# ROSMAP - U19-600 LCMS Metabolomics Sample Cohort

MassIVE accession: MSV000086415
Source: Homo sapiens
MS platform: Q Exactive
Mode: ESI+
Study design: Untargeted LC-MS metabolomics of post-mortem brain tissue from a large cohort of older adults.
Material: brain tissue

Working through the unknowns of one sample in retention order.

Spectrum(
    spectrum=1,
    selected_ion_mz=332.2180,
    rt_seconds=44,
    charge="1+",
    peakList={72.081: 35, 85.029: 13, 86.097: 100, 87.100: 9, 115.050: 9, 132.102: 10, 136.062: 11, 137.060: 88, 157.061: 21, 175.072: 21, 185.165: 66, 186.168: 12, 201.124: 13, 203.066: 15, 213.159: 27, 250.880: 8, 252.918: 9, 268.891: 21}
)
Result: C15H30N3O5+; most likely C15H29N3O5 as [M+H]+. No structure assigned. Confidence 0.82.
Structure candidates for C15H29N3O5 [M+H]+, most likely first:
Ile-Ser-Ile, CCC(C)C(N)C(=O)NC(CO)C(=O)NC(C(=O)O)C(C)CC 0.07
Leu-Val-Thr, CC(C)CC(N)C(=O)NC(C(=O)NC(C(=O)O)C(C)O)C(C)C 0.07
Ile-Val-Thr, CCC(C)C(N)C(=O)NC(C(=O)NC(C(=O)O)C(C)O)C(C)C 0.06
Leu-Ser-Ile, CCC(C)C(NC(=O)C(CO)NC(=O)C(N)CC(C)C)C(=O)O 0.05
none of these 0.75
Peaks:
213.159 = C11H21N2O2+ (C4H9NO3 lost)
203.066 = C7H11N2O5+ (C8H19N lost)
201.124 = C9H17N2O3+ (C6H13NO2 lost)
185.165 = C10H21N2O+ (C5H9NO4 lost)
175.072 = C6H11N2O4+ (C9H19NO lost)
157.061 = C6H9N2O3+ (C9H21NO2 lost)
137.060 = C8H9O2+ (C7H21N3O3 lost)
132.102 = C6H14NO2+
115.050 = C4H7N2O2+
86.097 = C5H12N+
85.029 = C4H5O2+
72.081 = C4H10N+

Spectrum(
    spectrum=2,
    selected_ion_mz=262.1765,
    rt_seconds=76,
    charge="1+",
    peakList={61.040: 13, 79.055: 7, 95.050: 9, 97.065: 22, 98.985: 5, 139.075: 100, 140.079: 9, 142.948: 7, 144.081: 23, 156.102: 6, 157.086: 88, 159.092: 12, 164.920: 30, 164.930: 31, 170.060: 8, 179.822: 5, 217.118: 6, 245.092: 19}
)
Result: Fragments with one fitting formula: 157.086 C8H13O3+, 156.102 C8H14NO2+, 97.065 C6H9O+, 95.050 C6H7O+. No confident formula. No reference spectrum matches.

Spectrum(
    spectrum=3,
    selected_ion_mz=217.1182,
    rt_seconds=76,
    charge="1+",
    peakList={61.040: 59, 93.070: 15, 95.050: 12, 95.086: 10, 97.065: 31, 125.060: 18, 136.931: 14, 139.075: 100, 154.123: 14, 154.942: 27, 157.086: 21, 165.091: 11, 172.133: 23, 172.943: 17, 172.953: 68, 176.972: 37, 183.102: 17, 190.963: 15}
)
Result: Fragments with one fitting formula: 157.086 C8H13O3+, 154.123 C9H16NO+, 125.060 C7H9O2+, 97.065 C6H9O+, 95.050 C6H7O+. No confident formula. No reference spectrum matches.
